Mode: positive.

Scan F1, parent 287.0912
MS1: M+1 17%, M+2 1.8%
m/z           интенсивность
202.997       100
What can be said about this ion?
Best ion formula, uncertain: C16H15O5+. This scan alone may not settle the call. (p = 0.83). Retention 76.4 min. Collision energy 35.

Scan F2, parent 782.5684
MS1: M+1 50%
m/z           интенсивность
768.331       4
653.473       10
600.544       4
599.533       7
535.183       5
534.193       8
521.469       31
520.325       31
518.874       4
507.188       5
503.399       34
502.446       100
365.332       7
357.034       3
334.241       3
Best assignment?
Best ion formula, uncertain: C44H81NO8P+. (p = 0.69). Retention 76.4 min. Collision energy 35.
Peak formulas, by exact mass: 502.446 C29H60NO5+; 521.469 C30H66O4P+

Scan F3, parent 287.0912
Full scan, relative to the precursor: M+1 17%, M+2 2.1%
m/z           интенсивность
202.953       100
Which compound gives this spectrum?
Best ion formula, uncertain: C16H15O5+. This scan alone may not settle the call. Some main peaks are unassigned, so the spectrum may be mixed. Retention 76.5 min. Collision energy 35.

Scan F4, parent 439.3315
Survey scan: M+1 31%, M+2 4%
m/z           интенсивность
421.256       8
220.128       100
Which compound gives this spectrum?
Best ion formula, uncertain: C28H43N2O2+. Some main peaks are unassigned, so the spectrum may be mixed. Retention 76.5 min. Collision energy 35.

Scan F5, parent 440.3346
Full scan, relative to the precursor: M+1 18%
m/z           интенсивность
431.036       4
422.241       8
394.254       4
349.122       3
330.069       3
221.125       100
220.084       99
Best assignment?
Best ion formula, uncertain: C23H47NNaO5+. This ion alone may not settle the call. (p = 0.56). Retention 76.7 min. Collision energy 35.

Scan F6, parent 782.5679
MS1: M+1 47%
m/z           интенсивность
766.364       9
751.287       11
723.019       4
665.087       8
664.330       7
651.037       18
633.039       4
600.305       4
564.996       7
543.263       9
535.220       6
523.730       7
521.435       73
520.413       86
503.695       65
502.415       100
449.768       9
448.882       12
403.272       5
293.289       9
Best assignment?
A weak lead: PC 36:4, C44H80NO8P, [M+H]+. (p = 0.52). Retention 76.9 min. Collision energy 35.
Peak formulas, by exact mass: 520.413 C28H59NO5P+

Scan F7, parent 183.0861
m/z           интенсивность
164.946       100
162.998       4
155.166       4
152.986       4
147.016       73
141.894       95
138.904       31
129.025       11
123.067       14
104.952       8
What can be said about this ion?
Best ion formula, uncertain: C6H15O6+. This scan alone may not settle the call. Some main peaks are unassigned, so the spectrum may be mixed. Retention 76.9 min. Collision energy 35.

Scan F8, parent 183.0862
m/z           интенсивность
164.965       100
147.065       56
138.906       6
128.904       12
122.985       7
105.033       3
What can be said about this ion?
Best ion formula, uncertain: C6H15O6+. Some main peaks are unassigned, so the spectrum may be mixed. Retention 77.0 min. Collision energy 35.

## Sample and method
Listed for the study as a whole: Petroselinum crispum, blank sample
Acquired on: LTQ-FT (Thermo Fisher Scientific)
Run details: cultivar: Paramount; tissue: shoot; organism: Petroselinum crispum; treatment: greenhouse grown, 34S labeled
Project: LC-MS analysis of parsley
Accession: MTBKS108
